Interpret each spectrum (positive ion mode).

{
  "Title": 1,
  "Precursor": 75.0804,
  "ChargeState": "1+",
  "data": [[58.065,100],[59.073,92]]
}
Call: Best ion formula, uncertain: C4H11O+. Much of the strong signal is not assigned to this ion. Eluted at 389 s.

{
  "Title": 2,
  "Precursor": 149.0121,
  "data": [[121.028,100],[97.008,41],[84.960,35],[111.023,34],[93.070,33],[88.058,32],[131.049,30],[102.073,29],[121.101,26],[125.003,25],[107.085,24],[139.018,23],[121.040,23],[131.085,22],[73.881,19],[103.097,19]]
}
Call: Unassigned. Eluted at 389 s.

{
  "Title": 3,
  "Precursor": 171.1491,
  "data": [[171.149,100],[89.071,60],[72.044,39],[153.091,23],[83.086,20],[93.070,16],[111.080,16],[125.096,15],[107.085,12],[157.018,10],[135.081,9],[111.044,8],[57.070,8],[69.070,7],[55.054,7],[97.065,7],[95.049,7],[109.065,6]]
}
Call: [M+H]+ of C9H18N2O; a weak lead is 3-Cyclohexyl-1,1-dimethylurea, CN(C)C(=O)NC1CCCCC1 or something close to it. Eluted at 392 s.
Ranked candidates for C9H18N2O [M+H]+: 3-Cyclohexyl-1,1-dimethylurea, CN(C)C(=O)NC1CCCCC1 (18%); something else (82%)
Peak formulas, by exact mass: 55.054 C4H7+; 57.070 C4H9+; 69.070 C5H9+; 72.044 C3H6NO+; 83.086 C6H11+; 89.071 C3H9N2O+; 93.070 C7H9+; 97.065 C6H9O+; 107.085 C8H11+; 111.080 C7H11O+; 125.096 C8H13O+; 171.149 C9H19N2O+ (precursor)

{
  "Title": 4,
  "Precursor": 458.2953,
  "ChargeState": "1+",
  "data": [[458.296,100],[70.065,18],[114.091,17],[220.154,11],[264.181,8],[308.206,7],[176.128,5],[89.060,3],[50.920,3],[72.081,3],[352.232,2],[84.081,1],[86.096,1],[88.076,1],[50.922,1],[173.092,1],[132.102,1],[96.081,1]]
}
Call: Likely formula C20H43NO10 ([M+H]+, ion C20H44NO10+). Eluted at 392 s.
Ranked candidates for C20H43NO10 [M+H]+: OCCOCCOCCOCCNCCOCCOCCOCCOCCOCCO (34%); OCCOCCOCCOCCOCCNCCOCCOCCOCCOCCO (16%); something else (50%)
Peak formulas, by exact mass: 70.065 C4H8N+; 72.081 C4H10N+; 84.081 C5H10N+; 86.096 C5H12N+; 88.076 C4H10NO+; 89.060 C4H9O2+; 114.091 C6H12NO+; 132.102 C6H14NO2+; 176.128 C8H18NO3+; 220.154 C10H22NO4+; 264.181 C12H26NO5+; 308.206 C14H30NO6+; 352.232 C16H34NO7+; 458.296 C20H44NO10+ (precursor)

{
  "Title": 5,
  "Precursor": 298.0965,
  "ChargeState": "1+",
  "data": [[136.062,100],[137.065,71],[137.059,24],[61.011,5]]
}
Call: Likely 5'-methylthioadenosine, CSCC1OC(n2cnc3c(N)ncnc32)C(O)C1O (C11H15N5O3S, [M+H]+). Class: 5'-deoxyribonucleosides. Eluted at 395 s.
Ranked candidates for C11H15N5O3S [M+H]+: 5'-methylthioadenosine, CSCC1OC(n2cnc3c(N)ncnc32)C(O)C1O (80%); CSCC1OCC(O)(n2cnc3c(N)ncnc32)C1O (3%); something else (17%)
Peak formulas, by exact mass: 61.011 C2H5S+; 136.062 C5H6N5+ protonated adenine; 137.059 C8H9O2+

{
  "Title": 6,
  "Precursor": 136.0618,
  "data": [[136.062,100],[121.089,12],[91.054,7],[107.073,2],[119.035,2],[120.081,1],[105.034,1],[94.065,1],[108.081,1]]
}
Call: The ion is C5H6N5+. This scan alone may not settle the call. Eluted at 395 s.

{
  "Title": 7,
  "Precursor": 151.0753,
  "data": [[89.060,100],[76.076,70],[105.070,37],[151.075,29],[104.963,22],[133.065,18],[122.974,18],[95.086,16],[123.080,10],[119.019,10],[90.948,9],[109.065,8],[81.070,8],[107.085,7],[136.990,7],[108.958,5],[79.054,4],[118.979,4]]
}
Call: The ion is C9H11O2+. Eluted at 397 s.

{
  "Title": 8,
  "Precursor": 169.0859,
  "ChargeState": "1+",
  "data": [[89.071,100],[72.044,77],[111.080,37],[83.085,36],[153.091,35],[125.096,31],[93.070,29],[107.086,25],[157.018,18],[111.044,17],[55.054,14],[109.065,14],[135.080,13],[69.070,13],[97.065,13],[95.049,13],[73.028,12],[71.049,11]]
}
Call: Likely formula C9H12O3 ([M+H]+, ion C9H13O3+). Eluted at 398 s.
Peak formulas, by exact mass: 55.054 C4H7+; 69.070 C5H9+; 71.049 C4H7O+; 73.028 C3H5O2+; 83.085 C6H11+; 93.070 C7H9+; 95.049 C6H7O+; 97.065 C6H9O+; 107.086 C8H11+; 109.065 C7H9O+; 111.044 C6H7O2+; 111.080 C7H11O+; 125.096 C8H13O+

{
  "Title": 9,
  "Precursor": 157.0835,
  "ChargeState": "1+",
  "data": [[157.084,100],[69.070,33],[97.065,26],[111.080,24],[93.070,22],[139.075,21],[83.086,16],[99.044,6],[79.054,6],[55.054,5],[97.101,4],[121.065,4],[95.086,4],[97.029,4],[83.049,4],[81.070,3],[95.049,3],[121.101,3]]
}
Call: Low-mass fragments fit 99.044 C5H7O2+, 97.029 C5H5O2+, 83.049 C5H7O+. Eluted at 399 s.

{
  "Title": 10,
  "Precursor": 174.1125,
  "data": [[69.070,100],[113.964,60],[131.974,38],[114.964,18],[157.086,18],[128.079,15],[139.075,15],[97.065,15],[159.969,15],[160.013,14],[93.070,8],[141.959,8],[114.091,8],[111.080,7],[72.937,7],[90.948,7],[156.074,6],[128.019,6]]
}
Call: Likely formula C8H12O3 ([M+NH4]+, ion C8H16NO3+). Eluted at 403 s.

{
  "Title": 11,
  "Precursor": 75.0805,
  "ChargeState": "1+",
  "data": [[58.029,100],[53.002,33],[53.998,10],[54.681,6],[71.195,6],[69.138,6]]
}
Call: Best ion formula, uncertain: C4H11O+. Eluted at 406 s.

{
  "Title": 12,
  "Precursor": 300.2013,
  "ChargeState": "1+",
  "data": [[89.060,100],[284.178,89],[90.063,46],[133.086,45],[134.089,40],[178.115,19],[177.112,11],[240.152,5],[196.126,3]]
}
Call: Likely Hexaethylene glycol, OCCOCCOCCOCCOCCOCCO (C12H26O7, [M+NH4]+). Much of the strong signal is not assigned to this ion. Eluted at 407 s.

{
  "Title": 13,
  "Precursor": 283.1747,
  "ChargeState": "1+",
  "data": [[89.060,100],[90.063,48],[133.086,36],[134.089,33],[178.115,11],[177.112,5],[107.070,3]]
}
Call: Likely Hexaethylene glycol, OCCOCCOCCOCCOCCOCCO (C12H26O7, [M+H]+). Class: Organooxygen compounds. Eluted at 408 s.
Ranked candidates for C12H26O7 [M+H]+: Hexaethylene glycol, OCCOCCOCCOCCOCCOCCO (88%); something else (12%)
Peak formulas, by exact mass: 89.060 C4H9O2+ from *CCOCCO; 133.086 C6H13O3+ from *CCOCCOCCO; 177.112 C8H17O4+ from *CCOCCOCCOCCO

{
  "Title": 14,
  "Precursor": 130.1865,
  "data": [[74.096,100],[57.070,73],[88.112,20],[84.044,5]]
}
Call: No annotation. Eluted at 408 s.

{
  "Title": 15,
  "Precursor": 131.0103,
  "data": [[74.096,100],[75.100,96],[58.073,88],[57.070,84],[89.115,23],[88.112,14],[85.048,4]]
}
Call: Not annotated. Eluted at 409 s.

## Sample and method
MS platform: Q Exactive HF
Sample: method: reverse phase, positive mode, data dependent acquisition, Q Exactive HF; run type: pooled QC
Dataset: Komagataella phaffii metabolites RP MeOH
Accession: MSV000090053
